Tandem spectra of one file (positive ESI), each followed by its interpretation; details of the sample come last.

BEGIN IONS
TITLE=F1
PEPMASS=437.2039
294.1451 6 C14H20N3O4+
232.1450 5 C13H18N3O+
224.0744 12
223.0720 100 C10H11N2O4+
196.0797 11
195.0771 100 C9H11N2O3+
161.0733 4
122.0616 4
116.0714 16 C5H10NO2+
END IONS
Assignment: Ion formula probably C20H29N4O7+. RT = 148 s

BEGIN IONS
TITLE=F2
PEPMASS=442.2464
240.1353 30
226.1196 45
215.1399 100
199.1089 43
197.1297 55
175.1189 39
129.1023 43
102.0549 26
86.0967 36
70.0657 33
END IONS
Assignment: By mass alone: 102.0549 C4H8NO2+, 86.0967 C5H12N+, 70.0657 C4H8N+. Commonly read as 86.0967 (leucine or isoleucine immonium), 70.0657 (proline immonium), though other structures fit. No confident formula. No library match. RT = 153 s

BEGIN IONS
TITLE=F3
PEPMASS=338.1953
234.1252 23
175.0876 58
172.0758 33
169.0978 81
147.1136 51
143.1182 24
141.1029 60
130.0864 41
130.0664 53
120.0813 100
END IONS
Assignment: Ion formula probably C16H29NNaO5+. This ion alone may not settle the call. RT = 159 s

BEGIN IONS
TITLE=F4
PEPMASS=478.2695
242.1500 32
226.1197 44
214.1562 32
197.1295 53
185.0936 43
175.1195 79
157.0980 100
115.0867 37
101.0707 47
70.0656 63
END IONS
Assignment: By mass alone: 115.0867 C5H11N2O+, 101.0707 C4H9N2O+, 70.0656 C4H8N+. Commonly read as 70.0656 (proline immonium), though other structures fit. No confident formula. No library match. RT = 162 s

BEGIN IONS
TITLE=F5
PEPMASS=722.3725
722.3720 100 C33H52N7O11+ (precursor)
610.2946 18 C27H42N6O10+•
609.2877 44 C27H41N6O10+
440.2427 15
428.2136 16
327.1738 24
283.1342 14 C18H19O3+
226.1209 17
211.1456 17 C11H19N2O2+
169.0987 19 C8H13N2O2+
END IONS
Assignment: C33H52N7O11+; most likely C33H51N7O11 as [M+H]+. No structure assigned. Likely class: Polypeptides. This scan alone may not settle the call. RT = 163 s

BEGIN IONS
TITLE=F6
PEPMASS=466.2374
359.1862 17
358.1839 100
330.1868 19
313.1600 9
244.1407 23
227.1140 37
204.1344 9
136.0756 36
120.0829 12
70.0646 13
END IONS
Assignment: By mass alone: 70.0646 C4H8N+. No confident formula. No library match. RT = 166 s

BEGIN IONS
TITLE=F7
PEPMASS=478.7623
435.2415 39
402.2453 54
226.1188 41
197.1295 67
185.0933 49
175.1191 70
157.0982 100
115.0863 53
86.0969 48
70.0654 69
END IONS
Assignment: By mass alone: 115.0863 C5H11N2O+, 86.0969 C5H12N+, 70.0654 C4H8N+. Commonly read as 86.0969 (leucine or isoleucine immonium), 70.0654 (proline immonium), though other structures fit. No confident formula. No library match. RT = 167 s

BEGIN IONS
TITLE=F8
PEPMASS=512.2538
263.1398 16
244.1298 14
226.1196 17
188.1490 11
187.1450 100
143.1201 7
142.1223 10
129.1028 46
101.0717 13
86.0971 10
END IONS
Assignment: By mass alone: 101.0717 C4H9N2O+, 86.0971 C5H12N+. No confident formula. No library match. RT = 171 s

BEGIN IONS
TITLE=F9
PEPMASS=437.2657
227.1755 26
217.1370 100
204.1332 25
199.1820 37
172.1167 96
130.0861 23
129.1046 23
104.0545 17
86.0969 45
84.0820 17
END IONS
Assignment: By mass alone: 86.0969 C5H12N+, 84.0820 C5H10N+. Commonly read as 86.0969 (leucine or isoleucine immonium), 84.0820 (lysine or pipecolate immonium), though other structures fit. No confident formula. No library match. RT = 180 s

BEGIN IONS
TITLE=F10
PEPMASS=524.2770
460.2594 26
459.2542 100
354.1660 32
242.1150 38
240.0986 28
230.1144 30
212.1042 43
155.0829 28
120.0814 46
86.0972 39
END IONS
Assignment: By mass alone: 120.0814 C8H10N+, 86.0972 C5H12N+. Commonly read as 120.0814 (phenylalanine immonium), 86.0972 (leucine or isoleucine immonium), though other structures fit. No confident formula. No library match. RT = 182 s

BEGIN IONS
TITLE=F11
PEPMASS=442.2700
442.2703 23 C25H36N3O4+ (precursor)
425.2465 9 C25H33N2O4+ (loss of NH3)
277.1906 10 C16H25N2O2+
220.1358 9
207.1217 16
206.1190 100 C12H16NO2+
205.1355 10 C12H17N2O+
120.0834 5
107.0492 13 C7H7O+
72.0815 8 C4H10N+
END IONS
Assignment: C25H36N3O4+; most likely C25H35N3O4 as [M+H]+. No structure assigned. RT = 184 s.
Structure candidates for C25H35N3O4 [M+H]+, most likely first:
- NCCCCN(CCCNC(=O)CCc1ccc(O)cc1)C(=O)CCc1ccc(O)cc1 (in silico) 0.11
- O=C(CCc1ccc(O)cc1)NCCCCNCCCNC(=O)CCc1ccc(O)cc1 (in silico) 0.05
- other 0.84

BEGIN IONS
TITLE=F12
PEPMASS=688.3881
557.2976 18
371.1935 36
309.1249 100 C18H17N2O3+
283.1439 34
258.1075 19
242.1520 51
219.1352 18
175.0871 32 C10H11N2O+
120.0804 22 C8H10N+
86.0962 25 C5H12N+
END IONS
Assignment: Ion formula probably C30H54N7O11+. RT = 185 s

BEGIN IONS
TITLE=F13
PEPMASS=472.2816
472.2831 59 C26H38N3O5+ (precursor)
455.2582 12 C26H35N2O5+ (loss of NH3)
324.2262 9
307.2007 12
306.2184 18 C17H28N3O2+
236.1285 46 C13H18NO3+
206.1178 100 C12H16NO2+
137.0616 11
86.0968 7 C5H12N+
72.0810 11 C4H10N+
END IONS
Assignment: C26H38N3O5+; most likely C26H37N3O5 as [M+H]+. No structure assigned. Likely class: Phenols. RT = 187 s.
Structure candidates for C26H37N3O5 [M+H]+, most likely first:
- COc1cc(CCC(=O)NCCCCNCCCNC(=O)CCc2ccc(O)cc2)ccc1O (in silico) 0.12
- COc1cc(CCC(=O)NCCCNCCCCNC(=O)CCc2ccc(O)cc2)ccc1O (in silico) 0.07
- other 0.81

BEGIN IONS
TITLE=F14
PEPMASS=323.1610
182.0826 10 C9H12NO3+
165.0744 7
164.0712 100 C9H10NO2+
136.0765 26 C8H10NO+
124.0763 18 C7H10NO+
END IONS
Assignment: Ion formula probably C16H23N2O5+. RT = 189 s

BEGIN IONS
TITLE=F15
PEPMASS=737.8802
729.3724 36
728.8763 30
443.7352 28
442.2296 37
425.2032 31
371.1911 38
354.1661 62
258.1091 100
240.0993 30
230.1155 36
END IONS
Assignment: No confident formula. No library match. RT = 192 s

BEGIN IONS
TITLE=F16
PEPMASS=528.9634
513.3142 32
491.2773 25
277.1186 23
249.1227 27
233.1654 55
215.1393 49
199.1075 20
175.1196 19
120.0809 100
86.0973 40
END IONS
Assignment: By mass alone: 120.0809 C8H10N+, 86.0973 C5H12N+. Commonly read as 120.0809 (phenylalanine immonium), 86.0973 (leucine or isoleucine immonium), though other structures fit. No confident formula. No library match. RT = 195 s

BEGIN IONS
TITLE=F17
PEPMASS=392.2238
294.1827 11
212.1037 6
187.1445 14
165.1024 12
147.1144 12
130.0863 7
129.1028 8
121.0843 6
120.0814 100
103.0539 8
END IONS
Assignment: By mass alone: 120.0814 C8H10N+, 103.0539 C8H7+. Commonly read as 120.0814 (phenylalanine immonium), though other structures fit. No confident formula. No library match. RT = 196 s

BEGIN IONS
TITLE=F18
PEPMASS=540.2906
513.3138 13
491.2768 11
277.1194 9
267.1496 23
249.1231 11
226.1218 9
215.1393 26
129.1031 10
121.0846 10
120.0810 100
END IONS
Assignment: By mass alone: 129.1031 C6H13N2O+, 120.0810 C8H10N+. Commonly read as 120.0810 (phenylalanine immonium), though other structures fit. No confident formula. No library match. RT = 198 s

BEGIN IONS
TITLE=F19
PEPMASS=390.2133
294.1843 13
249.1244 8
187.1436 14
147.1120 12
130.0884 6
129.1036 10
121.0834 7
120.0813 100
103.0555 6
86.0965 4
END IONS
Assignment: By mass alone: 129.1036 C6H13N2O+, 120.0813 C8H10N+, 103.0555 C8H7+. Commonly read as 120.0813 (phenylalanine immonium), though other structures fit. No confident formula. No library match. RT = 199 s

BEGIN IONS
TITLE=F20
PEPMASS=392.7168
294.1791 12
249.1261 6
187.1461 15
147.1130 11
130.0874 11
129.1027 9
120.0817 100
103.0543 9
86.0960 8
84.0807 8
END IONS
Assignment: By mass alone: 147.1130 C6H15N2O2+, 130.0874 C6H12NO2+, 120.0817 C8H10N+, 103.0543 C8H7+, 86.0960 C5H12N+, 84.0807 C5H10N+. Commonly read as 120.0817 (phenylalanine immonium), though other structures fit. No confident formula. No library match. RT = 200 s

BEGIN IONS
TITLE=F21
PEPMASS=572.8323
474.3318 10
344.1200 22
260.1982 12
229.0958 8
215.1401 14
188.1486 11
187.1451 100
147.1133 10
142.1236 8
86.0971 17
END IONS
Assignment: By mass alone: 147.1133 C6H15N2O2+, 142.1236 C8H16NO+, 86.0971 C5H12N+. Commonly read as 86.0971 (leucine or isoleucine immonium), though other structures fit. No confident formula. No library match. RT = 200 s

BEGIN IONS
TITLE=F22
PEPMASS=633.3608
516.2845 19 C26H38N5O6+
417.2072 16
413.2770 29 C20H37N4O5+
318.1443 37
296.1954 23
197.1290 100 C10H17N2O2+
193.0978 21 C10H13N2O2+
170.1386 21
169.1345 89 C9H17N2O+
136.0763 26 C8H10NO+
END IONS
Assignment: C31H49N6O8+; most likely C31H48N6O8 as [M+H]+. No structure assigned. Likely class: Polypeptides. RT = 202 s.
Structure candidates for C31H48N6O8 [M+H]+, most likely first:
- CC(C)C(NC(=O)C(NC(=O)C(NC(=O)C1CCCN1C(=O)C(Cc1ccc(O)cc1)NC(=O)CN)C(C)C)C(C)C)C(=O)O (in silico) 0.22
- other 0.78

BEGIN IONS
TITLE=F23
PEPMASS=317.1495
289.1567 10 C16H21N2O3+ (loss of CO)
257.1652 12
252.1985 8
246.1401 11
176.0183 8
149.0631 9
146.0975 17 C10H12N+
124.0759 100 C7H10NO+
106.0662 20 C7H8N+
96.0817 38 C6H10N+
END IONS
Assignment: C17H21N2O4+; most likely C17H20N2O4 as [M+H]+. No structure assigned. Likely class: Carboxylic acids and derivatives. RT = 204 s

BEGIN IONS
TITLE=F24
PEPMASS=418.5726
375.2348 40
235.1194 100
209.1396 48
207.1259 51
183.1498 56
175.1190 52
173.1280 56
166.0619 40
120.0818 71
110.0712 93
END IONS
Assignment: By mass alone: 120.0818 C8H10N+, 110.0712 C5H8N3+. Commonly read as 120.0818 (phenylalanine immonium), 110.0712 (histidine immonium), though other structures fit. No confident formula. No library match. RT = 207 s

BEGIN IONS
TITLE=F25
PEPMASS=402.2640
402.2638 100 C24H36NO4+ (precursor)
385.2654 6
384.2479 9
341.2691 8
340.2643 8 C23H34NO+ (loss of CH2O3)
244.1695 8 C16H22NO+
120.0811 18 C8H10N+
86.0972 6 C5H12N+
END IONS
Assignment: Ion formula probably C24H36NO4+. RT = 207 s.
Structure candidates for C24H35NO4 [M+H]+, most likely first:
- CC12CCC(O)CC1CCC1C2CCC2(C)C(O)(c3cccc[n+]3[O-])CCC12O 0.08
- Aspochalasin D, CC1=CC2C=C(C)C(C)C3C(CC(C)C)N=C(O)C23C(=O)C=CC(O)C(O)CC1 0.05
- Aspochalasin J, CC1=CC2C=C(C)C(C)C3C(CC(C)C)NC(=O)C23OC(=O)C=CC(O)CCC1 0.05
- Amiaspochalasin B, CC1=CC2C3C(C)=CCCC(O)CC3C(=O)OC23C(=O)NC(CC(C)C)C3C1C 0.03
- other 0.79

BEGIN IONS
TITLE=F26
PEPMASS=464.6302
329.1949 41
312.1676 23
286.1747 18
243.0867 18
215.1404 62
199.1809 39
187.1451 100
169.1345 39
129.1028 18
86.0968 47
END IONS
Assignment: By mass alone: 169.1345 C9H17N2O+, 86.0968 C5H12N+. Commonly read as 86.0968 (leucine or isoleucine immonium), though other structures fit. No confident formula. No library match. RT = 209 s

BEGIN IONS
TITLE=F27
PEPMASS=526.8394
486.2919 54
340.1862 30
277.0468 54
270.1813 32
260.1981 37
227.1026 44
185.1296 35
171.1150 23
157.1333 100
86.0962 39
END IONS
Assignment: By mass alone: 86.0962 C5H12N+. Commonly read as 86.0962 (leucine or isoleucine immonium), though other structures fit. No confident formula. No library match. RT = 230 s

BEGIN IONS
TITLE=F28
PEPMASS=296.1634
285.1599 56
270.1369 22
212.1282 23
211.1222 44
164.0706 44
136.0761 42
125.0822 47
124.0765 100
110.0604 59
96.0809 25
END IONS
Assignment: By mass alone: 124.0765 C7H10NO+, 96.0809 C6H10N+. No confident formula. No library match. RT = 243 s

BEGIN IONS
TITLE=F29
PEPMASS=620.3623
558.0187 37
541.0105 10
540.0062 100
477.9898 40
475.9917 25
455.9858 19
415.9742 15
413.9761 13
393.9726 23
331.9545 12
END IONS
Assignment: Ion formula probably C31H50N5O8+. This scan alone may not settle the call. Much of the strong signal is not assigned to this ion. RT = 250 s

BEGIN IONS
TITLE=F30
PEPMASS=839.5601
626.4322 32
625.4278 54 C33H62NaO9+
513.3480 32
512.3448 100
494.3352 28
399.2616 66 C18H39O9+
381.2507 21 C18H37O8+
328.2253 27
286.1782 34
215.1408 35 C13H20NaO+
END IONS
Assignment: Ion formula probably C48H80NaO10+. This scan alone may not settle the call. RT = 256 s.
Structure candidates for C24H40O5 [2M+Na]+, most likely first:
- cholic acid, CC(CCC(=O)O)C1CCC2C3C(O)CC4CC(O)CCC4(C)C3CC(O)C12C 0.13
- 3a,4b,12a-Trihydroxy-5b-cholanoic acid, CC(CCC(=O)O)C1CCC2C3CCC4C(O)C(O)CCC4(C)C3CC(O)C12C 0.03
- other 0.84

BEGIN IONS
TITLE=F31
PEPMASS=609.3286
525.1854 7
507.1739 8
484.2449 6 C26H34N3O6+
445.2279 6 C31H29N2O+
427.2216 5 C19H31N4O7+
304.1734 11
303.1705 49 C17H23N2O3+
181.1042 7
180.1029 100 C10H14NO2+
124.0759 8 C7H10NO+
END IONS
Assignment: C33H45N4O7+; most likely C33H44N4O7 as [M+H]+. No structure assigned. Likely class: Tetrapyrroles and derivatives. RT = 266 s.
Structure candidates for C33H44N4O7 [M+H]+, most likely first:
- CCC1=C(C)C(Cc2[nH]c(Cc3[nH]c(CC4NC(=O)C(C)=C4CCO)c(C)c3CCC(=O)O)c(CCC(=O)O)c2C)NC1=O 0.30
- CC=C1C(=O)NC(Cc2[nH]c(Cc3[nH]c(=CC4NC(=O)C(C)C4CC)c(=CO)c3CCC(=O)O)c(CCC(=O)O)c2C)C1C 0.04
- CCC1C(=O)NC(Cc2[nH]c(Cc3[nH]c(C=C4NC(=O)C(C)C4CC)c(C)c3CCC(=O)O)c(CCC(=O)O)c2C)C1=CO 0.04
- other 0.62

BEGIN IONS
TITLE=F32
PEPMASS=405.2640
371.2600 58
353.2493 100
335.2373 42
325.2517 63
307.2423 39 C23H31+ (loss of CH6O5)
245.1530 28
213.1643 91 C16H21+
199.1483 41 C15H19+
145.1009 49 C11H13+
107.0857 32 C8H11+
END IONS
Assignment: The ion is C24H37O5+. Likely class: Steroids and steroid derivatives. RT = 266 s

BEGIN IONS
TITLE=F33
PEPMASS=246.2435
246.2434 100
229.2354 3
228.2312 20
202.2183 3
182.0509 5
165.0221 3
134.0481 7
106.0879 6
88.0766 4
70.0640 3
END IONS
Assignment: The ion is C14H32NO2+. This scan alone may not settle the call. RT = 267 s

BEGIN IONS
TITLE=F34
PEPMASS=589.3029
589.3007 30 C33H41N4O6+ (precursor)
466.2289 36
465.2246 89
464.2179 100 C26H30N3O5+
447.2168 8 C28H31O5+
421.2378 23
406.2118 19
392.1995 11 C23H26N3O3+
348.2081 25 C22H26N3O+
346.1936 11 C22H24N3O+
END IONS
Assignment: C33H41N4O6+; most likely C33H40N4O6 as [M+H]+. No structure assigned. RT = 274 s.
Structure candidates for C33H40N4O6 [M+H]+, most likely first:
- CC=C1C(=CC2=NC(=Cc3[nH]c(CC4NC(=O)C(CC)=C4C)c(C)c3CCC(=O)O)C(CCC(=O)O)=C2C)NC(=O)C1C (in silico) 0.13
- other 0.87

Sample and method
Organism or sample type: Acinonyx jubatus
Mass spectrometer: maXis
Preparation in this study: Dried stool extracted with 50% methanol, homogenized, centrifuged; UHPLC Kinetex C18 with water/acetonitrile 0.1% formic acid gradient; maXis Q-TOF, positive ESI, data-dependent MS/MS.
Health: healthy
Material: feces
Time: day 23 of diet change
Data set: SEED - Cheetah diet / liver necrosis study
Repository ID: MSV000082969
